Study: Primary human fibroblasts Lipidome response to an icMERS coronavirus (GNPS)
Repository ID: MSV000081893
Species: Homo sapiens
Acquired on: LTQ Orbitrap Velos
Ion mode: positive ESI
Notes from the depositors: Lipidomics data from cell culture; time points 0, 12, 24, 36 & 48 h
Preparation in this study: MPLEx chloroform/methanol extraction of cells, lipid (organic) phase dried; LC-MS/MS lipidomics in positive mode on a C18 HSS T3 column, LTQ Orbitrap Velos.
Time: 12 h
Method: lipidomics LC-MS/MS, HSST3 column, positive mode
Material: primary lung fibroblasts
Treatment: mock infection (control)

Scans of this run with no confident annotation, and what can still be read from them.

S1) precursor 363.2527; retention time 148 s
[mass=313.859;height=0.068 mass=218.237;height=0.049 mass=218.224;height=0.056 mass=193.795;height=0.061 mass=150.147;height=0.073 mass=149.023;height=1.000[C8H5O3+] mass=95.000;height=0.065]
ID: [M+H]+ of C22H34O4; a weak lead is Diheptyl phthalate, CCCCCCCOC(=O)c1ccccc1C(=O)OCCCCCCC or something close to it. Likely class: Benzene and substituted derivatives. Estimated probability 0.69.
Possible structures for C22H34O4 [M+H]+ (probability): Diheptyl phthalate, CCCCCCCOC(=O)c1ccccc1C(=O)OCCCCCCC, p=35%; Diisoheptyl phthalate, CC(C)CCCCOC(=O)c1ccccc1C(=O)OCCCCC(C)C, p=4%; other, p=61%

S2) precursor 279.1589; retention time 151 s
[mass=261.146;height=0.255[C16H21O3+ (H2O lost)] mass=243.137;height=0.192[C16H19O2+ (2 H2O lost)] mass=243.108;height=0.161 mass=229.893;height=0.128 mass=203.181;height=0.160 mass=198.895;height=0.524 mass=180.893;height=0.168 mass=178.154;height=0.130 mass=175.153;height=0.143 mass=175.111;height=0.170[C12H15O+] mass=158.911;height=0.200 mass=149.023;height=1.000[C8H5O3+] mass=137.095;height=0.215[C9H13O+] mass=123.117;height=0.239[C9H15+] mass=123.080;height=0.339[C8H11O+] mass=121.101;height=0.186[C9H13+] mass=109.101;height=0.252[C8H13+]]
ID: Likely formula C16H22O4 ([M+H]+, ion C16H23O4+). Likely class: Benzene and substituted derivatives. Estimated probability 0.87.
Possible structures for C16H22O4 [M+H]+ (probability): Dibutyl phthalate, CCCCOC(=O)c1ccccc1C(=O)OCCCC, p=8%; Octyl hydrogen phthalate, CCCCCCCCOC(=O)c1ccccc1C(=O)O, p=3%; other, p=89%

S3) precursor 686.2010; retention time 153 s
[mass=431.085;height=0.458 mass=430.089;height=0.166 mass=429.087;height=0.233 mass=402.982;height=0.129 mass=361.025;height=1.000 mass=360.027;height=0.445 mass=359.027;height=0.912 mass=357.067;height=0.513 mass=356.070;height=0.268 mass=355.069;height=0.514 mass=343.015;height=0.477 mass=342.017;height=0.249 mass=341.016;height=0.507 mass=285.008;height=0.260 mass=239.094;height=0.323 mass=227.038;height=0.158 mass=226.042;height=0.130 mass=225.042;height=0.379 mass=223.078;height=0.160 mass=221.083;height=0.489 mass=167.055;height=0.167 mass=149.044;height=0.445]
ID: Likely siloxane background ion. Estimated probability 0.95.

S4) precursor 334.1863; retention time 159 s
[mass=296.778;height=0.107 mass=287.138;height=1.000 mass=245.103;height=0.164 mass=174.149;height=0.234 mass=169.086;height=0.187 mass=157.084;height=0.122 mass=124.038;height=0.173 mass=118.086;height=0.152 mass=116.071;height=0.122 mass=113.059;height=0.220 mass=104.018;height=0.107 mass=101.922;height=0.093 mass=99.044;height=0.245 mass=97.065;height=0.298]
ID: Ranked ion formulas (unconfirmed): C15H28NO7+ (score 0.63, explains 85%). If C15H28NO7+: main product ions: 174.149 C9H20NO2+, 169.086 C9H13O3+, 157.084 C8H13O3+, 113.059 C6H9O2+, 99.044 C5H7O2+, 97.065 C6H9O+. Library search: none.

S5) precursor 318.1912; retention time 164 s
[mass=318.191;height=1.000[precursor] mass=300.160;height=0.182 mass=300.123;height=0.072 mass=286.106;height=0.057 mass=272.092;height=0.218 mass=271.089;height=0.300 mass=242.138;height=0.270[C12H20NO4+ (C3H8O2 lost)] mass=200.164;height=0.060[C11H22NO2+] mass=187.096;height=0.244[C9H15O4+] mass=169.086;height=0.054[C9H13O3+] mass=157.085;height=0.137[C8H13O3+] mass=153.091;height=0.123[C9H13O2+] mass=146.081;height=0.095 mass=144.101;height=0.055 mass=124.112;height=0.134 mass=123.117;height=0.146[C9H15+] mass=118.086;height=0.511 mass=115.075;height=0.112[C6H11O2+] mass=111.080;height=0.062[C7H11O+] mass=101.060;height=0.063[C5H9O2+] mass=99.044;height=0.317[C5H7O2+] mass=97.065;height=0.135[C6H9O+]]
ID: Ion formula probably C15H28NO6+. A better scan would help confirm this. Estimated probability 0.77.

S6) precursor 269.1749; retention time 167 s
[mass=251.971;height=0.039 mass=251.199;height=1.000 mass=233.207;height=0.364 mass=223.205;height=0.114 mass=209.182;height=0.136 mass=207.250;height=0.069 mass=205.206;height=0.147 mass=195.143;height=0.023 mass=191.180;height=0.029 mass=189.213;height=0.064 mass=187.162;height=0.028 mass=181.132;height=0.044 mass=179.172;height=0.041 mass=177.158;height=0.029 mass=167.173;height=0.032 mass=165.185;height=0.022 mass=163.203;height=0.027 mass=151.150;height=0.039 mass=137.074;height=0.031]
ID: Ion formula C15H25O4+; adduct and structure open. A better scan would help confirm this. Some main peaks are unassigned, so the spectrum may be mixed.

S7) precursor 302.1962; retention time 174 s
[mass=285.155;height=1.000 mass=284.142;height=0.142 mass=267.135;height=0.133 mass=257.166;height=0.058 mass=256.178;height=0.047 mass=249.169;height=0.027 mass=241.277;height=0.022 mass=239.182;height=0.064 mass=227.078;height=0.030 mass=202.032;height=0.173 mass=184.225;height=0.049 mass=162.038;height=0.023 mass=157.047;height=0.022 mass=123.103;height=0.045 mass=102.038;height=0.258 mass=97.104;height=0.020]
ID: Ion formula C15H28NO5+; adduct and structure open. A better scan would help confirm this.

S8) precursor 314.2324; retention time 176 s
[mass=296.079;height=0.134 mass=269.136;height=0.126 mass=260.113;height=0.179 mass=255.123;height=0.137 mass=251.127;height=0.242 mass=237.111;height=0.082 mass=219.101;height=0.092 mass=209.115;height=0.090 mass=185.122;height=0.077 mass=169.086;height=0.147[C9H13O3+] mass=168.138;height=0.121[C10H18NO+] mass=167.105;height=0.102[C10H15O2+] mass=165.091;height=0.112[C10H13O2+] mass=152.069;height=0.084[C8H10NO2+] mass=136.061;height=1.000[C4H10NO4+] mass=134.060;height=0.091[C8H8NO+] mass=123.116;height=0.118[C9H15+] mass=123.080;height=0.115[C8H11O+] mass=111.043;height=0.092[C6H7O2+] mass=109.101;height=0.081[C8H13+] mass=109.065;height=0.139[C7H9O+] mass=97.028;height=0.539[C5H5O2+]]
ID: Ion formula probably C17H32NO4+. A better scan would help confirm this. Estimated probability 0.72.

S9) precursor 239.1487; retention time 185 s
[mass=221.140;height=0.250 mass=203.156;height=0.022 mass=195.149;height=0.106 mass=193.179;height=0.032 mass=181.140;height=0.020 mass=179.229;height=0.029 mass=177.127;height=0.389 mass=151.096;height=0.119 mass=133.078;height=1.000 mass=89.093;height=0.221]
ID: Ion formula C10H23O6+; adduct and structure open. A better scan would help confirm this. Some main peaks are unassigned, so the spectrum may be mixed.

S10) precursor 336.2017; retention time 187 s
[mass=318.241;height=0.602 mass=318.204;height=0.663 mass=318.178;height=0.423 mass=300.198;height=0.227 mass=278.173;height=0.242 mass=204.137;height=0.261[C13H18NO+] mass=169.085;height=0.464[C9H13O3+] mass=164.106;height=0.613[C10H14NO+] mass=138.091;height=0.706[C8H12NO+] mass=137.096;height=0.230[C9H13O+] mass=131.070;height=0.610[C6H11O3+] mass=125.058;height=0.215[C7H9O2+] mass=123.080;height=0.600[C8H11O+] mass=115.075;height=1.000[C6H11O2+] mass=113.059;height=0.258[C6H9O2+] mass=109.101;height=0.268[C8H13+] mass=109.064;height=0.302[C7H9O+] mass=106.891;height=0.243 mass=101.060;height=0.678[C5H9O2+] mass=99.044;height=0.597[C5H7O2+] mass=97.065;height=0.866[C6H9O+] mass=95.085;height=0.422[C7H11+]]
ID: Ion formula probably C15H30NO7+. Another ion of the same compound would help confirm this. Estimated probability 0.81.

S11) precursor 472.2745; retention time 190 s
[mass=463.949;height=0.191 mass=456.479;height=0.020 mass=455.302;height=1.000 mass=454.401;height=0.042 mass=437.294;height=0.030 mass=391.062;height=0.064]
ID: Ion formula probably C20H42NO11+. A better scan would help confirm this. Some main peaks are unassigned, so the spectrum may be mixed.

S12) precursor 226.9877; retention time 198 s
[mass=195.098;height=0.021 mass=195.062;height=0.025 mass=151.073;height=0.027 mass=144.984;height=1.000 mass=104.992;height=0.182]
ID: Likely salt cluster ion: C4H7O5Na4+. Estimated probability 0.97.

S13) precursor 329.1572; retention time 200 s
[mass=329.156;height=1.000[precursor] mass=299.111;height=0.011 mass=255.120;height=0.433[C11H20NaO5+ (C3H6O2 lost)] mass=239.088;height=0.031[C10H16NaO5+ (C4H10O2 lost)] mass=237.110;height=0.020 mass=197.078;height=0.227[C8H14NaO4+] mass=195.099;height=0.053[C9H16NaO3+] mass=186.911;height=0.010 mass=183.062;height=0.226[C7H12NaO4+] mass=181.083;height=0.126[C8H14NaO3+] mass=174.992;height=0.014 mass=165.052;height=0.025[C7H10NaO3+] mass=164.920;height=0.033 mass=138.065;height=0.051 mass=137.057;height=0.193[C6H10NaO2+] mass=136.049;height=0.009 mass=128.953;height=0.030 mass=125.021;height=0.028[C4H6NaO3+] mass=123.041;height=0.132[C5H8NaO2+] mass=118.971;height=0.011 mass=98.984;height=0.095 mass=95.047;height=0.013]
ID: Ion formula probably C14H26NaO7+. A better scan would help confirm this. Estimated probability 0.71.

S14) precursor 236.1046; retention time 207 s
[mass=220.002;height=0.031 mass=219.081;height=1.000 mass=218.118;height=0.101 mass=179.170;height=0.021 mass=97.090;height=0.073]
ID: Ranked ion formulas (unconfirmed): C16H14NO+ (score 0.74, explains 43%). The first would be C16H13NO as [M+H]+. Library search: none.

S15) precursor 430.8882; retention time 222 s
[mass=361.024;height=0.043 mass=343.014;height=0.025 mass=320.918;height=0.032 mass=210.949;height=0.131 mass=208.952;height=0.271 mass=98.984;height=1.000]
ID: Likely inorganic or metal-containing ion. Estimated probability 0.80.

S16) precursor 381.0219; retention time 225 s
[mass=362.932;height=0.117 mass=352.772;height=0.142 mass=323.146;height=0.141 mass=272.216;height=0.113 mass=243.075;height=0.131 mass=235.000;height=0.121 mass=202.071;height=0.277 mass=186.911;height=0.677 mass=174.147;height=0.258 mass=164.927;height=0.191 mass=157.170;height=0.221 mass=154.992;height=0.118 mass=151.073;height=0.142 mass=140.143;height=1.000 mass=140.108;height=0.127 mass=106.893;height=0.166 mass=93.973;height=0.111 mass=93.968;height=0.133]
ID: Small ions: 157.170 C9H21N2+, 140.143 C9H18N+. No confident formula. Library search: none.

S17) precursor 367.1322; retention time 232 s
[mass=349.208;height=0.069 mass=335.095;height=0.183 mass=232.022;height=0.046[C11H6NO5+] mass=208.071;height=0.209 mass=160.002;height=1.000 mass=113.983;height=0.027]
ID: Tentatively COC(=O)C(NC(=O)Cc1ccccc1)C1NC(C(=O)O)C(C)(C)S1 (C17H22N2O5S, [M+H]+). A better scan would help confirm this. Estimated probability 0.67.
Possible structures for C17H22N2O5S [M+H]+ (probability): COC(=O)C(NC(=O)Cc1ccccc1)C1NC(C(=O)O)C(C)(C)S1, p=67%; other, p=33%

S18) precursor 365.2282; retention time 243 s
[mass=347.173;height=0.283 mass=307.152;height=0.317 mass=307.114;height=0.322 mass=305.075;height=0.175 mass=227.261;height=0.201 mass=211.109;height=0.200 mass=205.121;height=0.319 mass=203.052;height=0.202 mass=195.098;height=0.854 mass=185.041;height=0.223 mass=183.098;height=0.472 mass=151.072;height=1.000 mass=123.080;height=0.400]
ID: Ranked ion formulas (unconfirmed): C16H33N2O7+ (score 0.13, explains 61%). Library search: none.

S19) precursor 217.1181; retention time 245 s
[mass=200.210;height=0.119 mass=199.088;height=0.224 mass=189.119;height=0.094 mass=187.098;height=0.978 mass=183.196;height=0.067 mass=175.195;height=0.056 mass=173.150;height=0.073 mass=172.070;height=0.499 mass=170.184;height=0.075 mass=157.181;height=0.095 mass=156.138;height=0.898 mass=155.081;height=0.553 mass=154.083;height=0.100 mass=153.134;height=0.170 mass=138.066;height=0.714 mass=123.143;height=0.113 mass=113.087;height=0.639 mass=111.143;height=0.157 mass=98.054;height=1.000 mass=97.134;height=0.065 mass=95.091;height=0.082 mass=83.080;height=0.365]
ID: Ion formula probably C9H17N2O4+. A better scan would help confirm this. Some main peaks are unassigned, so the spectrum may be mixed.

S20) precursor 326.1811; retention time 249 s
[mass=326.180;height=0.672[precursor] mass=309.154;height=0.384[C13H25O8+ (NH3 lost)] mass=265.128;height=0.020 mass=221.138;height=0.131[C10H21O5+] mass=221.101;height=0.443[C9H17O6+] mass=177.112;height=0.150[C8H17O4+] mass=177.075;height=0.069[C7H13O5+] mass=133.086;height=1.000[C6H13O3+] mass=133.049;height=0.176[C5H9O4+] mass=131.070;height=0.022]
ID: Tentatively 1,3,6,9,12,15,18-heptaoxacycloicosan-2-one, O=C1OCCOCCOCCOCCOCCOCCO1 (C13H24O8, [M+NH4]+). Estimated probability 0.70.
Possible structures for C13H24O8 [M+NH4]+ (probability): 1,3,6,9,12,15,18-heptaoxacycloicosan-2-one, O=C1OCCOCCOCCOCCOCCOCCO1, p=70%; 1,4,7,10,13,16-hexaoxacyclooctadecane-2-carboxylic acid, O=C(O)C1COCCOCCOCCOCCOCCO1, p=5%; other, p=25%

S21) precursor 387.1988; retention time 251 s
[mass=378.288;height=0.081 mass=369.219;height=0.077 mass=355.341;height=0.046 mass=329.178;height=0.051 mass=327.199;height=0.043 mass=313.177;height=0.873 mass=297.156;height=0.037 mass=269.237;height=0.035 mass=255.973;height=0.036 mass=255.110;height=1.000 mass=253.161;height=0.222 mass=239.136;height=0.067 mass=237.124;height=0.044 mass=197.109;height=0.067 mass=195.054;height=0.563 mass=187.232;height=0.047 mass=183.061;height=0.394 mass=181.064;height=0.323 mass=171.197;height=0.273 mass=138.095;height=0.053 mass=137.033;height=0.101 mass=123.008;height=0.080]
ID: Ion formula probably C17H32NaO8+. A better scan would help confirm this.

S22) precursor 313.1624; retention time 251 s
[mass=313.161;height=0.648[precursor] mass=283.114;height=0.038 mass=255.120;height=0.128[C11H20NaO5+ (C3H6O lost)] mass=239.125;height=0.020 mass=195.098;height=0.114[C9H16NaO3+] mass=183.062;height=0.411[C7H12NaO4+] mass=181.083;height=1.000[C8H14NaO3+] mass=151.072;height=0.045[C7H12NaO2+] mass=138.065;height=0.105 mass=137.057;height=0.030 mass=123.041;height=0.168[C5H8NaO2+] mass=95.047;height=0.028]
ID: Likely formula C14H26O6 ([M+Na]+, ion C14H26NaO6+). Estimated probability 0.88.
